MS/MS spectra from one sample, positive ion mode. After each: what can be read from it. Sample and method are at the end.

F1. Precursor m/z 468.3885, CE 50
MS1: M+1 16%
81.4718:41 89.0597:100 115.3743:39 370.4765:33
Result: Best ion formula, uncertain: C24H54NO7+. This scan alone may not settle the call. Much of the strong signal is not assigned to this ion. It comes off at 3.7 min.

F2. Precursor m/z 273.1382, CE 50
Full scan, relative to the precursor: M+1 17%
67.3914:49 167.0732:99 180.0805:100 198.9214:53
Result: Ion formula C19H17N2+; adduct and structure open. This scan alone may not settle the call. Confidence 0.94. It comes off at 3.6 min.
Possible structures for C19H16N2 [M+H]+ (probability): N,N'-diphenylbenzenecarboximidamide, c1ccc(N=C(Nc2ccccc2)c2ccccc2)cc1, p=22% | N-(benzhydrylideneamino)aniline, c1ccc(NN=C(c2ccccc2)c2ccccc2)cc1, p=3% | not listed, p=75%
Fragment ions: 180.0805 C13H10N+ loss of C6H7N | 167.0732 C12H9N+•

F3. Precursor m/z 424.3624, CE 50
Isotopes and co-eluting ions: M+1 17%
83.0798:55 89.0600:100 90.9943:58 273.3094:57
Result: Tentatively Laureth-5, CCCCCCCCCCCCOCCOCCOCCOCCOCCO or a related isomer (C22H46O6, [M+NH4]+). It comes off at 3.6 min.

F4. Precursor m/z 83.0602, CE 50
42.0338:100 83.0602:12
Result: Ion formula C4H7N2+; adduct and structure open. This scan alone may not settle the call. Confidence 0.98. It comes off at 3.6 min.
Fragment ions: 83.0602 C4H7N2+ (precursor) | 42.0338 C2H4N+ loss of C2H3N

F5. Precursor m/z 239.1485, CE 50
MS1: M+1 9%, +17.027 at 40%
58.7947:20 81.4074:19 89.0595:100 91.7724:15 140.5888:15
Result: [M+H]+ of C10H22O6; best candidate, uncertain: pentaethylene glycol, OCCOCCOCCOCCOCCO. This scan alone may not settle the call. Confidence 0.50. It comes off at 3.6 min.
Possible structures for C10H22O6 [M+H]+ (probability): pentaethylene glycol, OCCOCCOCCOCCOCCO, p=50% | not listed, p=50%
Fragment ions: 89.0595 C4H9O2+ loss of C6H14O4

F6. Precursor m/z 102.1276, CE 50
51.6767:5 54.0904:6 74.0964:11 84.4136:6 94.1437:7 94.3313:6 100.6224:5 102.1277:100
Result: Ion formula C6H16N+; adduct and structure open. This scan alone may not settle the call. It comes off at 3.6 min.

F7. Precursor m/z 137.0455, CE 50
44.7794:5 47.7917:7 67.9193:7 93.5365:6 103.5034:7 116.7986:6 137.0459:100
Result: Ion formula C5H5N4O+; adduct and structure open. This scan alone may not settle the call. It comes off at 3.7 min.

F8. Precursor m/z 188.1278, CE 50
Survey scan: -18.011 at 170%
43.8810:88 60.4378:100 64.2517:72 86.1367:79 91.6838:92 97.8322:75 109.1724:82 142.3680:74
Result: Best ion formula, uncertain: C9H18NO3+. This scan alone may not settle the call. Much of the strong signal is not assigned to this ion. It comes off at 3.6 min.

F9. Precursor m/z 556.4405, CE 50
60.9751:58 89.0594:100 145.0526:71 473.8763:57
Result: Best ion formula, uncertain: C28H62NO9+. Confidence 0.53. It comes off at 3.6 min.
Fragment ions: 89.0594 C4H9O2+

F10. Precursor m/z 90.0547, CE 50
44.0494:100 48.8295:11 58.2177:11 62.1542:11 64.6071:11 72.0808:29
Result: [M+H]+ of C3H7NO2; best candidate, uncertain: Alanine, CC(N)C(=O)O. Class: Carboxylic acids and derivatives. Confidence 0.51. It comes off at 3.6 min.
Possible structures for C3H7NO2 [M+H]+ (probability): Alanine, CC(N)C(=O)O, p=51% | Sarcosine, CNCC(=O)O, p=13% | not listed, p=36%
Fragment ions: 44.0494 C2H6N+ loss of CH2O2

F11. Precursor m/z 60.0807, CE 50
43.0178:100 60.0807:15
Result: Best ion formula, uncertain: C3H10N+. Possibly formed in the source. The spectrum may be mixed. It comes off at 3.6 min.

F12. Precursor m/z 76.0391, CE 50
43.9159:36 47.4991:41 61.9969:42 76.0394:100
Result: Best ion formula, uncertain: C2H6NO2+. This scan alone may not settle the call. Much of the strong signal is not assigned to this ion. It comes off at 3.6 min.

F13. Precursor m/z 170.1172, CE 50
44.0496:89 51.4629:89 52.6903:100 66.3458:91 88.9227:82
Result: Ion formula C9H16NO2+; adduct and structure open. This scan alone may not settle the call. Much of the strong signal is not assigned to this ion. The spectrum may be mixed. It comes off at 3.6 min.

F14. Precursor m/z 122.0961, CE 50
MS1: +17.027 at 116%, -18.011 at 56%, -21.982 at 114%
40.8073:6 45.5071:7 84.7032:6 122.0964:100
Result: Ion formula C8H12N+; adduct and structure open. This scan alone may not settle the call. It comes off at 3.6 min.

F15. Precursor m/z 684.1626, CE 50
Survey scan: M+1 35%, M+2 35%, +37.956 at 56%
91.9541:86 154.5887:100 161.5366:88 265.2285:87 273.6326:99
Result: Reads as siloxane background ion. This scan alone may not settle the call. Confidence 0.93. It comes off at 3.7 min.

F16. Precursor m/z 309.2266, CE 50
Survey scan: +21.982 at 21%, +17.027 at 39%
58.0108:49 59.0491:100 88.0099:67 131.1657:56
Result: Likely formula C15H32O6 ([M+H]+, ion C15H33O6+). Much of the strong signal is not assigned to this ion. It comes off at 3.6 min.

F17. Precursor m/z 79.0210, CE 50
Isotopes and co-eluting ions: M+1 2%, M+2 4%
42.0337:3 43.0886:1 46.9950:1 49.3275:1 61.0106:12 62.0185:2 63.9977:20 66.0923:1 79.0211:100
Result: [M+H]+ of C2H6OS, probably Dimethyl sulfoxide, C[S+](C)[O-]. Confidence 0.89. It comes off at 3.7 min.
Possible structures for C2H6OS [M+H]+ (probability): Dimethyl sulfoxide, C[S+](C)[O-], p=89% | not listed, p=11%
Fragment ions: 79.0211 C2H7OS+ (precursor) | 61.0106 C2H5S+ loss of H2O | 46.9950 CH3S+ loss of CH4O

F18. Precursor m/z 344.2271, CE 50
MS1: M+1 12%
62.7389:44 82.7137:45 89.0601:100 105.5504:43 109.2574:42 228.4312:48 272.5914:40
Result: Best ion formula, uncertain: C14H34NO8+. This scan alone may not settle the call. Much of the strong signal is not assigned to this ion. It comes off at 3.6 min.

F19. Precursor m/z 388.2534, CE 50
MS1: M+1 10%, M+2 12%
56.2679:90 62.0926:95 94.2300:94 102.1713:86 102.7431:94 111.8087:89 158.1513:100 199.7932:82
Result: Best ion formula, uncertain: C16H38NO9+. This scan alone may not settle the call. Much of the strong signal is not assigned to this ion. It comes off at 3.7 min.

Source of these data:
Organism or sample type: Homo sapiens (uninfected)
Instrument: Thermo Orbitrap Exploris 240
Time: 12 h
Treatment: vehicle (DMSO)
Health: uninfected
Material: red blood cells
Sample: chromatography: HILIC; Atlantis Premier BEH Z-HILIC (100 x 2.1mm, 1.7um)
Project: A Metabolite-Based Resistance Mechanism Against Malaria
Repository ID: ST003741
